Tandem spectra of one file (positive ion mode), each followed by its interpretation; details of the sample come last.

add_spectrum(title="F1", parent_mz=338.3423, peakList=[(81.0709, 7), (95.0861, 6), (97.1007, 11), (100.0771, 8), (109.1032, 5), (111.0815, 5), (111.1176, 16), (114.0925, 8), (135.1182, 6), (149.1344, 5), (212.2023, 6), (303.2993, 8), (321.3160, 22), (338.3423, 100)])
The ion is C22H44NO+. A better scan would help confirm this. It comes off at 455 s.

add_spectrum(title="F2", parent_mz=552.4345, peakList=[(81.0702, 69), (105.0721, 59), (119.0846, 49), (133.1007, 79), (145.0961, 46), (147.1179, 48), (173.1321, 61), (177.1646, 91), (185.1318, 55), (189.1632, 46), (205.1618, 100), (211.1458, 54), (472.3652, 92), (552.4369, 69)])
Not annotated. It comes off at 457 s.

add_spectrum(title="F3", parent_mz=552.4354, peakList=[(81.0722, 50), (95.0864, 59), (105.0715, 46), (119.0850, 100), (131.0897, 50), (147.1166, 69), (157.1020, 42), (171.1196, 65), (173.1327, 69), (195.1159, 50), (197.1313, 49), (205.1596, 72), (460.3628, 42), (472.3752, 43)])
Unassigned. It comes off at 457 s.

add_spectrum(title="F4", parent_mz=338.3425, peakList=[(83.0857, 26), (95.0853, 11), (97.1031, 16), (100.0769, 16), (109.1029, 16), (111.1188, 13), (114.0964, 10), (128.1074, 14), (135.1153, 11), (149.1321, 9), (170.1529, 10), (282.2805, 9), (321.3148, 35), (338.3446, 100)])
Neutral losses: NH3 to 321.3148, C4H8 to 282.2805. It comes off at 457 s.

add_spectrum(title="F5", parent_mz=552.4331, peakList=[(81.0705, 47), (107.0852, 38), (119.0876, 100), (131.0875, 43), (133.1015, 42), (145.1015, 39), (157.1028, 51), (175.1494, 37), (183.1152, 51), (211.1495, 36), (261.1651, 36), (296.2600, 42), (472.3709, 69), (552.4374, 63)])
No confident match or formula. It comes off at 458 s.

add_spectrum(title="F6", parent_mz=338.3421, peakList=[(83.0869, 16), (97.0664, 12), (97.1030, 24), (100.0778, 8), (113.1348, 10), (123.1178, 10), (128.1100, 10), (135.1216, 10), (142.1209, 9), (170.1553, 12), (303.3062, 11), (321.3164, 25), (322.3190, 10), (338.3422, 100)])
The ion is C22H44NO+. A better scan would help confirm this. It comes off at 458 s.

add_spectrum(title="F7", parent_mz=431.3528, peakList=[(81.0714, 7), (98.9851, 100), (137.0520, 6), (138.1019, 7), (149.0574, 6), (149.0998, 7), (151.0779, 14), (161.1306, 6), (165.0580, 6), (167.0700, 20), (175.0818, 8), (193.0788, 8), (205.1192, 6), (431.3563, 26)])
Tentative composition C28H47O3+. A better scan would help confirm this. Some main peaks are unassigned, so the spectrum may be mixed. It comes off at 462 s.

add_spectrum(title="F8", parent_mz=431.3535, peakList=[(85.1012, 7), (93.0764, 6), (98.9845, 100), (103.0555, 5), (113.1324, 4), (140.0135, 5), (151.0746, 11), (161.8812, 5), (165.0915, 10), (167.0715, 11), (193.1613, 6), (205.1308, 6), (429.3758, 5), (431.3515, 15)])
Tentative composition C28H47O3+. A better scan would help confirm this. Some main peaks are unassigned, so the spectrum may be mixed. It comes off at 466 s.

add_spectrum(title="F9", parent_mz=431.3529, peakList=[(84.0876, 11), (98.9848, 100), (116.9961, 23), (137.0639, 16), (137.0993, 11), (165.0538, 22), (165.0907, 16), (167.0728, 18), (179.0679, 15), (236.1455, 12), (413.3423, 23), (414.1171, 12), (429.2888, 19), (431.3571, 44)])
Tentative composition C28H47O3+. Some main peaks are unassigned, so the spectrum may be mixed. It comes off at 468 s.

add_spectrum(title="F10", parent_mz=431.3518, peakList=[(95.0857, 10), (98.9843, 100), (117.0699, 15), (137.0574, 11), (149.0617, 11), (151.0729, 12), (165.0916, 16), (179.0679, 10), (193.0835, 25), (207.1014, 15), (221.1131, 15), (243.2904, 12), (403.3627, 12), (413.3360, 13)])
Tentative composition C28H47O3+. Some main peaks are unassigned, so the spectrum may be mixed. It comes off at 470 s.

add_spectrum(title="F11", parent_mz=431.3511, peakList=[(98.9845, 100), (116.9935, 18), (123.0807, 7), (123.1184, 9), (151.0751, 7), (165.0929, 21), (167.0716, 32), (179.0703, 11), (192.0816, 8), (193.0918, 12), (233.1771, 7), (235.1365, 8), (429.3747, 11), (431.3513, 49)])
Tentative composition C28H47O3+. Some main peaks are unassigned, so the spectrum may be mixed. It comes off at 471 s.

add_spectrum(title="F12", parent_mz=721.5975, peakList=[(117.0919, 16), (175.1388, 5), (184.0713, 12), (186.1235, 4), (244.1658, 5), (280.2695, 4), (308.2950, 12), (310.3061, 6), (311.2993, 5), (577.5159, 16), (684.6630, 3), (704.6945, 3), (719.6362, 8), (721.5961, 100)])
Unassigned. It comes off at 486 s.

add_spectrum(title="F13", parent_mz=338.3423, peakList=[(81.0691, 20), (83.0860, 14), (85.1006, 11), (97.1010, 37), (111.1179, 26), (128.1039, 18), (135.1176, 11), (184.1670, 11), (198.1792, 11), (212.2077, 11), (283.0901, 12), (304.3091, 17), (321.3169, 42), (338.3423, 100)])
The ion is C22H44NO+. It comes off at 487 s.

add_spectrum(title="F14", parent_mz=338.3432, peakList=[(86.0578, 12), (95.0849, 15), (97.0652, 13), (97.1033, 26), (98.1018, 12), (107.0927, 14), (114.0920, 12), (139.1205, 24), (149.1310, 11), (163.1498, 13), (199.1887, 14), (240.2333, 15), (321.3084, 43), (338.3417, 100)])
The ion is C22H44NO+. A better scan would help confirm this. Some main peaks are unassigned, so the spectrum may be mixed. It comes off at 488 s.

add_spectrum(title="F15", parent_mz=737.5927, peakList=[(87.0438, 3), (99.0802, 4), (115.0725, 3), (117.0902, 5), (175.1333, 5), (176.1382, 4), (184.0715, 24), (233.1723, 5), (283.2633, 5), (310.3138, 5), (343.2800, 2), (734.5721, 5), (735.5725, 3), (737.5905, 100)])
No annotation. It comes off at 488 s.

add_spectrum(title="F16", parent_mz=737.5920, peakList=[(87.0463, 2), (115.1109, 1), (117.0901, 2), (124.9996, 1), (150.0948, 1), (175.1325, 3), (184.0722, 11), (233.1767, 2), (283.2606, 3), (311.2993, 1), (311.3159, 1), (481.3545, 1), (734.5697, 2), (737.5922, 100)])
Unassigned. It comes off at 493 s.

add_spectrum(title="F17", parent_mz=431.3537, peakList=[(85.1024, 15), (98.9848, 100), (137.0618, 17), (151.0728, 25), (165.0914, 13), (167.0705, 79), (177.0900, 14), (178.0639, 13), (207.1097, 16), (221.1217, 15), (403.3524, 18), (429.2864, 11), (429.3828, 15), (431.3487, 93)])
Tentative composition C28H47O3+. A better scan would help confirm this. It comes off at 503 s.

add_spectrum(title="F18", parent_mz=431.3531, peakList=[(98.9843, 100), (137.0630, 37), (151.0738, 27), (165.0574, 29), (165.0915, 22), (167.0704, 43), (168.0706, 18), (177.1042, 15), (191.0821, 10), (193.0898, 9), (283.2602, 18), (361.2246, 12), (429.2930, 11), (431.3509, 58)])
Tentative composition C28H47O3+. A better scan would help confirm this. Some main peaks are unassigned, so the spectrum may be mixed. It comes off at 503 s.

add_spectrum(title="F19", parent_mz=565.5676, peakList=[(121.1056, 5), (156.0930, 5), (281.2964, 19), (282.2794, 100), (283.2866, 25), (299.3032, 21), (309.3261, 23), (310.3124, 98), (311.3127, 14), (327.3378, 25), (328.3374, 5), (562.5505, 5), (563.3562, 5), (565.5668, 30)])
Tentative composition C36H73N2O2+. A better scan would help confirm this. Estimated probability 0.66. It comes off at 510 s.
Peak formulas, by exact mass: 565.5668: precursor; 327.3378: C20H43N2O+; 309.3261: C20H41N2+; 282.2794: C18H36NO+; 281.2964: C18H37N2+
Chance of each structure for C36H72N2O2 [M+H]+: 13% N-[2-(hexadecanoylamino)ethyl]octadecanamide, CCCCCCCCCCCCCCCCCC(=O)NCCNC(=O)CCCCCCCCCCCCCCC; 9% N-[4-(hexadecanoylamino)butyl]hexadecanamide, CCCCCCCCCCCCCCCC(=O)NCCCCNC(=O)CCCCCCCCCCCCCCC; 78% something else

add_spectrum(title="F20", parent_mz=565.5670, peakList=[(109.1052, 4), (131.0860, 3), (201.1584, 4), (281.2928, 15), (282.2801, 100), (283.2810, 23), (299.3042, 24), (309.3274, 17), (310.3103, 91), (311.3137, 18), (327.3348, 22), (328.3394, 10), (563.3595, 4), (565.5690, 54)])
[M+H]+ of C36H72N2O2; probably N-[2-(hexadecanoylamino)ethyl]octadecanamide, CCCCCCCCCCCCCCCCCC(=O)NCCNC(=O)CCCCCCCCCCCCCCC or a near isomer. Estimated probability 0.72. It comes off at 513 s.
Peak formulas, by exact mass: 565.5690: precursor; 327.3348: C20H43N2O+; 310.3103: C20H40NO+; 309.3274: C20H41N2+; 299.3042: C18H39N2O+; 282.2801: C18H36NO+; 281.2928: C18H37N2+; 201.1584: C10H21N2O2+
Chance of each structure for C36H72N2O2 [M+H]+: 72% N-[2-(hexadecanoylamino)ethyl]octadecanamide, CCCCCCCCCCCCCCCCCC(=O)NCCNC(=O)CCCCCCCCCCCCCCC; 28% something else

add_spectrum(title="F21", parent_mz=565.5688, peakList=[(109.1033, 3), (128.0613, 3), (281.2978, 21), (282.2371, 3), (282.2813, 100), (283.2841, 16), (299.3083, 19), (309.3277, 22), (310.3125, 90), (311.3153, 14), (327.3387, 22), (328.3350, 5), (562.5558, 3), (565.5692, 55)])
Tentative composition C36H73N2O2+. A better scan would help confirm this. It comes off at 514 s.

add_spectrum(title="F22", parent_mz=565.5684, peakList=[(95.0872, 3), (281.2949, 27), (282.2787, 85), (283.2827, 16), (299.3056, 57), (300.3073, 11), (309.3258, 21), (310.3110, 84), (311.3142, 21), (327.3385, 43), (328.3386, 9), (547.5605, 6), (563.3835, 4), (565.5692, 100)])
[M+H]+ of C36H72N2O2; probably N-[2-(hexadecanoylamino)ethyl]octadecanamide, CCCCCCCCCCCCCCCCCC(=O)NCCNC(=O)CCCCCCCCCCCCCCC or a near isomer. Estimated probability 0.72. It comes off at 514 s.
Peak formulas, by exact mass: 565.5692: precursor; 327.3385: C20H43N2O+; 310.3110: C20H40NO+; 309.3258: C20H41N2+; 299.3056: C18H39N2O+; 282.2787: C18H36NO+; 281.2949: C18H37N2+
Chance of each structure for C36H72N2O2 [M+H]+: 72% N-[2-(hexadecanoylamino)ethyl]octadecanamide, CCCCCCCCCCCCCCCCCC(=O)NCCNC(=O)CCCCCCCCCCCCCCC; 28% something else

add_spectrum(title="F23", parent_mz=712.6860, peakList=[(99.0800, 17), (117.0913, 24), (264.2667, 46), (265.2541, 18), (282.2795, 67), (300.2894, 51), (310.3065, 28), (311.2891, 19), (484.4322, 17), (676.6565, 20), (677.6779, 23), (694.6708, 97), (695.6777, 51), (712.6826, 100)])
A weak lead: Cer 44:0;O4, C44H89NO5, [M+H]+. A better scan would help confirm this. Estimated probability 0.54. It comes off at 528 s.
Peak formulas, by exact mass: 712.6826: precursor; 694.6708: C44H88NO4+ (H2O lost); 676.6565: C44H86NO3+ (2 H2O lost); 484.4322: C29H58NO4+; 300.2894: C18H38NO2+; 282.2795: C18H36NO+; 264.2667: C18H34N+; 117.0913: C6H13O2+; 99.0800: C6H11O+

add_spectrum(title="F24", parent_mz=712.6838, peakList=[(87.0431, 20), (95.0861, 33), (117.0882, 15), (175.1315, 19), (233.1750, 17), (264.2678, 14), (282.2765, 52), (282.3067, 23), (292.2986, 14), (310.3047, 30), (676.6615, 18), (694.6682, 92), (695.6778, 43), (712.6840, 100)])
A weak lead: Cer 44:0;O4, C44H89NO5, [M+H]+. Estimated probability 0.58. It comes off at 529 s.
Peak formulas, by exact mass: 694.6682: C44H88NO4+ (H2O lost); 676.6615: C44H86NO3+ (2 H2O lost); 292.2986: C20H38N+; 264.2678: C18H34N+; 233.1750: C12H25O4+; 175.1315: C9H19O3+; 95.0861: C7H11+; 87.0431: C4H7O2+

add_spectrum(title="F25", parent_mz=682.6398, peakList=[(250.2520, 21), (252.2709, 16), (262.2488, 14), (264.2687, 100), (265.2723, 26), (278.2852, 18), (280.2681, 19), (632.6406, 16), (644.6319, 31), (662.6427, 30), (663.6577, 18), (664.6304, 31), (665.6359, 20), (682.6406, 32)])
Neutral losses: H2O to 664.6304. It comes off at 537 s.

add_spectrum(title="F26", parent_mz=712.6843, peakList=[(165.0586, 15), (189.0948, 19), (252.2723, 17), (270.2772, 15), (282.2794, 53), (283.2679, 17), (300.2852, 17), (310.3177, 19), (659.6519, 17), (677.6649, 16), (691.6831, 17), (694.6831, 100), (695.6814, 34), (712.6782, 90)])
Tentative composition C44H90NO5+. A better scan would help confirm this. It comes off at 539 s.

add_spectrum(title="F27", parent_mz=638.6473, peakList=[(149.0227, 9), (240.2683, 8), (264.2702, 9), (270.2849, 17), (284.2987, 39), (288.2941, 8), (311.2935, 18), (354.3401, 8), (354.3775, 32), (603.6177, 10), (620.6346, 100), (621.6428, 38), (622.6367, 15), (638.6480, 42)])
Likely formula C41H83NO3 ([M+H]+, ion C41H84NO3+). Estimated probability 0.75. It comes off at 546 s.
Peak formulas, by exact mass: 638.6480: precursor; 620.6346: C41H82NO2+ (H2O lost); 311.2935: C20H39O2+; 240.2683: C16H34N+

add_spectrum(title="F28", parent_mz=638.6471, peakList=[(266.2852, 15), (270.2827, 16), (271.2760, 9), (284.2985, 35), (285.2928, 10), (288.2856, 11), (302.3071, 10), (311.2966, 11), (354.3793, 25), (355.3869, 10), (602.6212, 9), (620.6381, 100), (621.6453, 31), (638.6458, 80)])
The ion is C41H84NO3+. A better scan would help confirm this. It comes off at 547 s.

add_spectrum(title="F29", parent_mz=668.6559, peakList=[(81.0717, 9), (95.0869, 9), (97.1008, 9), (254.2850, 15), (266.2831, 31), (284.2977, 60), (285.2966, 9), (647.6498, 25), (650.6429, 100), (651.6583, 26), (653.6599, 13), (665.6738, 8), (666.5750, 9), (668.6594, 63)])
Neutral losses: H2O to 650.6429. It comes off at 548 s.

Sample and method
Mass spectrometer: maXis
Run type: blank
Project: AMG 500 09202016
